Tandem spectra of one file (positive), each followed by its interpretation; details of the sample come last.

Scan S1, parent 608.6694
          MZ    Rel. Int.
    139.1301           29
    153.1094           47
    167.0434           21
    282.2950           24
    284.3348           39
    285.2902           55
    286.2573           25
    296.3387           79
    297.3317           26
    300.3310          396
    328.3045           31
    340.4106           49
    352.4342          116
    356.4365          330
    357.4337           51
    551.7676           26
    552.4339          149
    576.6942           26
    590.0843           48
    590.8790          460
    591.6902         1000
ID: Best ion formula, uncertain: C41H86NO+. This scan alone may not settle the call. Observed at 4124 s.

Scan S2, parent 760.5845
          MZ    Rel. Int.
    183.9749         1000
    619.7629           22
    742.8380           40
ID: Composition C42H83NO8P+; not identified further. This scan alone may not settle the call. Much of the strong signal is not assigned to this ion. Observed at 4126 s.

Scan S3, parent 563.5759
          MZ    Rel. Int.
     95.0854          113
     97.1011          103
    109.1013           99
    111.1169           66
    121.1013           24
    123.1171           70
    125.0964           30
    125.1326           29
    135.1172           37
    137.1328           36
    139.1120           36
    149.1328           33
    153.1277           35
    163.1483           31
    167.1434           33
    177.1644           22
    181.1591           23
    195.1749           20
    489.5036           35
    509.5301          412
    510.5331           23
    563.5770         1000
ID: Best ion formula, uncertain: C38H75O2+. This scan alone may not settle the call. Estimated probability 0.78. Observed at 4127 s.
Fragment ions: m/z 95.0854 C7H11+ | m/z 97.1011 C7H13+ | m/z 109.1013 C8H13+ | m/z 111.1169 C8H15+ | m/z 121.1013 C9H13+ | m/z 123.1171 C9H15+ | m/z 125.0964 C8H13O+ | m/z 125.1326 C9H17+ | m/z 135.1172 C10H15+ | m/z 137.1328 C10H17+ | m/z 139.1120 C9H15O+ | m/z 149.1328 C11H17+ | m/z 153.1277 C10H17O+ | m/z 163.1483 C12H19+ | m/z 167.1434 C11H19O+ | m/z 177.1644 C13H21+ | m/z 181.1591 C12H21O+ | m/z 195.1749 C13H23O+ | m/z 489.5036 C34H65O+ (loss of C4H10O) | m/z 509.5301 C34H69O2+ (loss of C4H6) | m/z 563.5770 C38H75O2+ (precursor)

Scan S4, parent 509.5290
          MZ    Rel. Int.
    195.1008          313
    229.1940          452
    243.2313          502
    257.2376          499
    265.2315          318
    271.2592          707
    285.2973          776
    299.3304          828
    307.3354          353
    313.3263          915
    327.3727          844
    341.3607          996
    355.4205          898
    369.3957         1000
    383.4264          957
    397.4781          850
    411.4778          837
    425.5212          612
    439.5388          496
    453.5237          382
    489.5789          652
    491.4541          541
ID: Best ion formula, uncertain: C34H69O2+. Much of the strong signal is not assigned to this ion. Observed at 4129 s.

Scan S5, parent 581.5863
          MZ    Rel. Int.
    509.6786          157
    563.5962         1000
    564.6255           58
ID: Likely inorganic or metal-containing ion. Estimated probability 0.65. Observed at 4130 s.

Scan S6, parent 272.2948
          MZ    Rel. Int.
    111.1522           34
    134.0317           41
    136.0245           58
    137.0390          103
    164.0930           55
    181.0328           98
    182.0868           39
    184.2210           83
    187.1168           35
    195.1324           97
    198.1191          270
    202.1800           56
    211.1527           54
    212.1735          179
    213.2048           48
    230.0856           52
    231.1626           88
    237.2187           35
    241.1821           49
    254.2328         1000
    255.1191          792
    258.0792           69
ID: Composition C17H38NO+; not identified further. This scan alone may not settle the call. Much of the strong signal is not assigned to this ion. Observed at 4133 s.

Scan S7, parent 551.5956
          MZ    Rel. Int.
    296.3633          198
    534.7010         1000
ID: Best ion formula, uncertain: C37H76NO+. The selected precursor is its M+1 isotope peak. Observed at 4134 s.

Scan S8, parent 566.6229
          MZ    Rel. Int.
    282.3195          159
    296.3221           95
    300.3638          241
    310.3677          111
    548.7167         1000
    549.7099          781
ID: Composition C38H80NO+; not identified further. This scan alone may not settle the call. Observed at 4139 s.

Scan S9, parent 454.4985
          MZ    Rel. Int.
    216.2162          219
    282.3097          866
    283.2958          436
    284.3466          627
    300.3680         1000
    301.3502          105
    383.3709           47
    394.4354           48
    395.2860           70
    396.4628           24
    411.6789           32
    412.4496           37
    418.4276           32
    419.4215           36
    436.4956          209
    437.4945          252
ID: Composition C30H64NO+; not identified further. This scan alone may not settle the call. Much of the strong signal is not assigned to this ion. Observed at 4141 s.

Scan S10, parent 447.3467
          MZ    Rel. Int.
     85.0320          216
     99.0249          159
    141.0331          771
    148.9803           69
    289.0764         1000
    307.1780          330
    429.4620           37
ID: Composition C28H47O4+; not identified further. This scan alone may not settle the call. Much of the strong signal is not assigned to this ion. Observed at 4142 s.

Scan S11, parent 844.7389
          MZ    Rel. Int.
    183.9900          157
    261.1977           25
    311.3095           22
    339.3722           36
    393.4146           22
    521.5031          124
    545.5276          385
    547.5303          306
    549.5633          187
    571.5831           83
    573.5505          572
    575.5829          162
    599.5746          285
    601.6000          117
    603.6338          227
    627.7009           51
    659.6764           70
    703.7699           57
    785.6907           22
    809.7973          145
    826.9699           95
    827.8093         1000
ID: Best ion formula, uncertain: C53H98NO6+. Observed at 4144 s.

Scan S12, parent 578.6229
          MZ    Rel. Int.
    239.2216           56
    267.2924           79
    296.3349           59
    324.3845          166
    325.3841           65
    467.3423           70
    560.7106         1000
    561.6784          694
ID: Composition C39H80NO+; not identified further. This scan alone may not settle the call. Observed at 4148 s.

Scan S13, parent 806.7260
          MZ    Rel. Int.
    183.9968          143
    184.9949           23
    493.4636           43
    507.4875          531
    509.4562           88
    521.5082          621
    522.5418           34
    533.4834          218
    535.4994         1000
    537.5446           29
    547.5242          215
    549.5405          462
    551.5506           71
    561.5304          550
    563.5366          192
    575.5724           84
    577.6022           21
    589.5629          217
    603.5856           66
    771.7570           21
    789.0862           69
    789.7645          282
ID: Composition C50H96NO6+; not identified further. This scan alone may not settle the call. Observed at 4153 s.

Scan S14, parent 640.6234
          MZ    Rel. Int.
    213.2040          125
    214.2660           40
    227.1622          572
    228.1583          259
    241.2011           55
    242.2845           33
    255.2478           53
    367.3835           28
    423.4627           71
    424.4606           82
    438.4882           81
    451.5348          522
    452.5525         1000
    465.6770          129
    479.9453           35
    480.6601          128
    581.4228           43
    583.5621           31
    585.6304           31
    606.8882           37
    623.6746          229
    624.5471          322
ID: Best ion formula, uncertain: C40H82NO4+. This scan alone may not settle the call. Observed at 4156 s.

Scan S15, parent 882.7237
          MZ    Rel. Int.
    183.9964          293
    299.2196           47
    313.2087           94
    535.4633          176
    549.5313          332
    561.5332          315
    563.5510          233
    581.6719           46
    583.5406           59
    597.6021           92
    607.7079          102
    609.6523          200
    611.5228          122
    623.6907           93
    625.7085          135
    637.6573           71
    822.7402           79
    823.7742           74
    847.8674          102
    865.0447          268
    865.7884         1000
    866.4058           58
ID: Best ion formula, uncertain: C52H99NO7P+. The selected precursor is its M+2 isotope peak. Observed at 4159 s.

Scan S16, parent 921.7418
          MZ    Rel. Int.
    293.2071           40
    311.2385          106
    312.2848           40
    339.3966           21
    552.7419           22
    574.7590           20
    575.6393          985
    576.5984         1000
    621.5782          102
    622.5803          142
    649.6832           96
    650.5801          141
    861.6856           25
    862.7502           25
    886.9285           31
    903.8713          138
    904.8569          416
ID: Best ion formula, uncertain: C54H102N2O7P+. This ion alone may not settle the call. Estimated probability 0.64. Observed at 4160 s.
Fragment ions: m/z 311.2385 C22H31O+

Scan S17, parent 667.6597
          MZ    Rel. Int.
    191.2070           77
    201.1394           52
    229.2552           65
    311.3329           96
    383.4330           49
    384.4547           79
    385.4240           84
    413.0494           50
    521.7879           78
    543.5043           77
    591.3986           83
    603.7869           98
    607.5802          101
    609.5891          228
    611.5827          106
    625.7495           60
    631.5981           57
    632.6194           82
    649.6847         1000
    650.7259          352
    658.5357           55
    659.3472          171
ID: Likely inorganic or metal-containing ion. Estimated probability 0.65. Observed at 4165 s.

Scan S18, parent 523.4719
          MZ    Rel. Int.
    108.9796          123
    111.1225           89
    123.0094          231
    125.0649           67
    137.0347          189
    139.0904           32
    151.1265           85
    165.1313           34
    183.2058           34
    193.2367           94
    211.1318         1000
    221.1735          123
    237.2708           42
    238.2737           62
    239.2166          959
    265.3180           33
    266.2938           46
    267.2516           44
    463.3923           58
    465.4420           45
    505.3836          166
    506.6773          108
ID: Composition C33H63O4+; not identified further. This scan alone may not settle the call. Observed at 4173 s.

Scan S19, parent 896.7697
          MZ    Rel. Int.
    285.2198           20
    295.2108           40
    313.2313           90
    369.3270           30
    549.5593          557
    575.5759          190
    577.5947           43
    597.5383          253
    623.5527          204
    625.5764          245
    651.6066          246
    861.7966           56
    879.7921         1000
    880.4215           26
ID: Best ion formula, uncertain: C57H102NO6+. Observed at 4176 s.

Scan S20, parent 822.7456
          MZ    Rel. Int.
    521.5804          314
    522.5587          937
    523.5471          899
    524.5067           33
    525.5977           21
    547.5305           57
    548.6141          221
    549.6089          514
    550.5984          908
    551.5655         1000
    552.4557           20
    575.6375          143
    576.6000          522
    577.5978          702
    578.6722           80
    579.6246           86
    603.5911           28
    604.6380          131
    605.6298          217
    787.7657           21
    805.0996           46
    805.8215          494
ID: Best ion formula, uncertain: C51H98NO6+. The selected precursor is its M+2 isotope peak. Observed at 4177 s.

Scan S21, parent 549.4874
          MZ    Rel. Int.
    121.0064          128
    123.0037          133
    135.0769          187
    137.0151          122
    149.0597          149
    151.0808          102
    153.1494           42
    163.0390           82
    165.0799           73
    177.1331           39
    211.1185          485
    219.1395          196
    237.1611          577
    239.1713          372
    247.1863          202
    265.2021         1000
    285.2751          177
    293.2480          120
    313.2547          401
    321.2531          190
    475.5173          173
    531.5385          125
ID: Composition C35H65O4+; not identified further. This scan alone may not settle the call. Observed at 4178 s.

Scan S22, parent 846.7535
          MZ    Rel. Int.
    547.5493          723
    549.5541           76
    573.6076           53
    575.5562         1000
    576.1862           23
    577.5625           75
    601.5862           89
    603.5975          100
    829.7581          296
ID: Composition C53H100NO6+; not identified further. This scan alone may not settle the call. Observed at 4180 s.

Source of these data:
Species: Homo sapiens
MS platform: LTQ Orbitrap Velos
Study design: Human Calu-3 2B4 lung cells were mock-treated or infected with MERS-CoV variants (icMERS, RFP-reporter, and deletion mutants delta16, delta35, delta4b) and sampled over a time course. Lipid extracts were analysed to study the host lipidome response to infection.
This injection: material: Calu-3 2B4 cells; method: lipidomics, positive mode; treatment: mock infection; time: 12 hours
Dataset: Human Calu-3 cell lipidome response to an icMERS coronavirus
